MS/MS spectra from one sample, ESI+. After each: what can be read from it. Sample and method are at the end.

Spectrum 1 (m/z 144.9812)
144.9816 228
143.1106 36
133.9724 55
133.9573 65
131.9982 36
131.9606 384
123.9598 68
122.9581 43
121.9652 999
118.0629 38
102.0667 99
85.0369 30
Likely inorganic or metal-containing ion. Estimated probability 0.80. Observed at 560 s.

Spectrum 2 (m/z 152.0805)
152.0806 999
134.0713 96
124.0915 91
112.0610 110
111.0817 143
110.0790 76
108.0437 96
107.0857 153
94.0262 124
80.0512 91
Ion formula probably C7H10N3O+. A better scan would help confirm this. Observed at 570 s.

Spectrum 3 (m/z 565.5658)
565.5663 927 C36H73N2O2+ precursor
563.4059 13
547.5541 28
328.3391 132
327.3364 503 C20H43N2O+
312.3259 13
311.3145 158
310.3108 969 C20H40NO+
309.3268 306 C20H41N2+
300.3087 104
299.3057 608 C18H39N2O+
284.2836 18
283.2831 114
282.2788 999 C18H36NO+
281.2935 257 C18H37N2+
Likely N-[2-(hexadecanoylamino)ethyl]octadecanamide, CCCCCCCCCCCCCCCCCC(=O)NCCNC(=O)CCCCCCCCCCCCCCC or a close isomer (C36H72N2O2, [M+H]+). Estimated probability 0.73. Observed at 572 s.
Candidates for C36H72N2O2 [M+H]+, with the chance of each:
- N-[2-(hexadecanoylamino)ethyl]octadecanamide, CCCCCCCCCCCCCCCCCC(=O)NCCNC(=O)CCCCCCCCCCCCCCC (0.73)
- something else (0.27)

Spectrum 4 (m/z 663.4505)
663.4550 887 C42H64O4P+ precursor
660.9893 90
644.5723 112
643.5932 103
609.4025 171 C38H58O4P+ (C4H6 lost)
608.3917 599
607.3912 923 C38H56O4P+ (C4H8 lost)
607.2965 112
551.3210 705
497.2767 93 C30H42O4P+
496.2440 106
495.2660 699 C30H40O4P+
495.0340 73
440.2029 316
439.2017 999 C26H32O4P+
384.1847 68
384.1439 131
383.1448 495
328.0833 79
327.0782 702
327.0288 117
307.1161 68
293.1248 73
251.0496 231
190.9056 84
182.8917 68
123.0745 93
101.0713 76
[M+H]+ of C42H63O4P, probably Tris(2,4-di-tert-butylphenyl)phosphate, CC(C)(C)c1ccc(OP(=O)(Oc2ccc(C(C)(C)C)cc2C(C)(C)C)Oc2ccc(C(C)(C)C)cc2C(C)(C)C)c(C(C)(C)C)c1. Estimated probability 0.79. Observed at 573 s.
Candidates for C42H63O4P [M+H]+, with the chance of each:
- Tris(2,4-di-tert-butylphenyl)phosphate, CC(C)(C)c1ccc(OP(=O)(Oc2ccc(C(C)(C)C)cc2C(C)(C)C)Oc2ccc(C(C)(C)C)cc2C(C)(C)C)c(C(C)(C)C)c1 (0.79)
- something else (0.21)

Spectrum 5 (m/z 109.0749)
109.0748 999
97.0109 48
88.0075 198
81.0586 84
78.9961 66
Ion formula probably C6H9N2+. Observed at 580 s.

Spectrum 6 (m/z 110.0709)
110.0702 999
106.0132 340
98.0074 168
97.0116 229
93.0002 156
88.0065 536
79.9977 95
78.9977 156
Ion formula C5H8N3+; adduct and structure open. A better scan would help confirm this. Observed at 588 s.

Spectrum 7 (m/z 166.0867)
166.0862 374 C9H12NO2+ precursor
149.0807 22
149.0584 39
148.0835 42
147.0903 21
139.1248 22
135.0760 27
131.0475 53 C9H7O+ (H2O + NH3 lost)
125.0700 50
124.0858 254
123.0855 56
123.0628 23
122.0485 17
121.0835 72
120.0794 999 C8H10N+ phenylalanine immonium
119.9836 14
108.0715 28
108.0444 31
104.0563 26
104.0447 27
103.0527 47 C8H7+ (CH5NO2 lost)
97.0755 32
93.0664 18
84.0470 22
83.0623 72
79.0468 34
[M+H]+ of C9H11NO2, probably Phenylalanine, NC(Cc1ccccc1)C(=O)O. Estimated probability 0.88. Observed at 589 s.
Candidates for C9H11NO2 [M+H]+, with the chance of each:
- Phenylalanine, NC(Cc1ccccc1)C(=O)O (0.88)
- something else (0.12)

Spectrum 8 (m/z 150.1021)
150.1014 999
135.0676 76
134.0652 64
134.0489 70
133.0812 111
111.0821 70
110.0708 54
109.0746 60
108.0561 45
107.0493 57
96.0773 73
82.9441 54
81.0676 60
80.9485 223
Ion formula probably C8H12N3+. A better scan would help confirm this. Observed at 592 s.

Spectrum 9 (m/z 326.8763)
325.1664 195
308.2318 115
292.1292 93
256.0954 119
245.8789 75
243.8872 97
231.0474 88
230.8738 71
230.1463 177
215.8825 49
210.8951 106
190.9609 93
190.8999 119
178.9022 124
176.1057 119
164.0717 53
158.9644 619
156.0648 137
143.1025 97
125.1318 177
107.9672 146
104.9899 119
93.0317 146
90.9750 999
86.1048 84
Likely salt cluster ion: C2H4O4Cl2F3Na3K+. A better scan would help confirm this. Estimated probability 0.95. Observed at 593 s.

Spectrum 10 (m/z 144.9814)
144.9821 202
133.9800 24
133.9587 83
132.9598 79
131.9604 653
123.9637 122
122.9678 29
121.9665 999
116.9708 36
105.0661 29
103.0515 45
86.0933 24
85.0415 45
Likely inorganic or metal-containing ion. Estimated probability 0.80. Observed at 595 s.

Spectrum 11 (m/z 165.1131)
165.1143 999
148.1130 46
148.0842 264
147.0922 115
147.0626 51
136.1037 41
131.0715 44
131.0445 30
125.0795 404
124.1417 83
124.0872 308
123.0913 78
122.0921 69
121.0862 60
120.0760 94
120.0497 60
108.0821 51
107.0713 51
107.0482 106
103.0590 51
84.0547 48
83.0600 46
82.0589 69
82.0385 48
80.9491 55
Ion formula C8H13N4+; adduct and structure open. A better scan would help confirm this. Observed at 597 s.

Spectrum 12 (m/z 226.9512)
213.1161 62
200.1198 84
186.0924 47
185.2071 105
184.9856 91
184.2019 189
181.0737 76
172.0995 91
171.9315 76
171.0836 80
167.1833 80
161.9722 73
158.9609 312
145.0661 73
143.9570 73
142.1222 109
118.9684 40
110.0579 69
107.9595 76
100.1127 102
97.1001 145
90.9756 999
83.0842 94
Likely salt cluster ion: C3HO4F3Na3+. A better scan would help confirm this. Estimated probability 0.94. Observed at 597 s.

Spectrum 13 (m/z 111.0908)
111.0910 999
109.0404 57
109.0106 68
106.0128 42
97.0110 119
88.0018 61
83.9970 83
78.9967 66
Ion formula probably C6H11N2+. A better scan would help confirm this. Observed at 598 s.

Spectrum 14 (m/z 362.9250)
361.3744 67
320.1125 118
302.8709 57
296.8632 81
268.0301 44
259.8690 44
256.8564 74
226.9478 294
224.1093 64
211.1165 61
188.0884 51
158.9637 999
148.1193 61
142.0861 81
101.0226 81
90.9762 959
Likely salt cluster ion: C5H5O10Na6+. Estimated probability 0.97. Observed at 600 s.

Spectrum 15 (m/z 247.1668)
233.8828 100
226.8966 105
218.0097 96
210.9919 75
207.9119 96
206.1362 100
201.8573 121
200.8591 109
193.8584 96
189.1023 79
187.9616 109
165.1054 96
148.0857 163 C8H10N3+ (C4H9N3 lost)
147.0494 105
135.9704 100
125.0901 46
124.0869 999 C6H10N3+
120.0838 92
116.9439 88
110.0718 167 C5H8N3+
Ion formula C12H19N6+; adduct and structure open. A better scan would help confirm this. Estimated probability 0.97. Observed at 601 s.

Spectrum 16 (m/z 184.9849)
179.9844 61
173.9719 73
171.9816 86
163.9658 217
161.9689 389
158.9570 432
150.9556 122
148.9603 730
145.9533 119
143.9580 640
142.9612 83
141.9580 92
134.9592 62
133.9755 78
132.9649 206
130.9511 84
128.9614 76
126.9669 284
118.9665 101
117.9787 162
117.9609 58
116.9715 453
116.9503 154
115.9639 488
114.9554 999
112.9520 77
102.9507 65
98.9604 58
Likely inorganic or metal-containing ion. Estimated probability 0.80. Observed at 601 s.

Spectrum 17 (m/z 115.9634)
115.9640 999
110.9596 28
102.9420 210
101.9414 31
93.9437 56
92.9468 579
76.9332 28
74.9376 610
Likely inorganic or metal-containing ion. Estimated probability 0.80. Observed at 601 s.

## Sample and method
Species named by the depositors: Homo sapiens
MS platform: maXis
Preparation in this study: Culture supernatant cleaned by Oasis HLB SPE (wash 5% methanol, elute 100% methanol); reverse phase C18 LC-MS, positive ESI, maXis Impact HD.
Sample: material: culture supernatant; medium: reinforced clostridial medium; setting: aerobic; strain: Klebsiella oxytoca MIT 10-5249; extract: SPE, 100% methanol elution; method: C18 reverse phase, positive ESI, maXis Impact HD
Dataset: HMP cultures full set
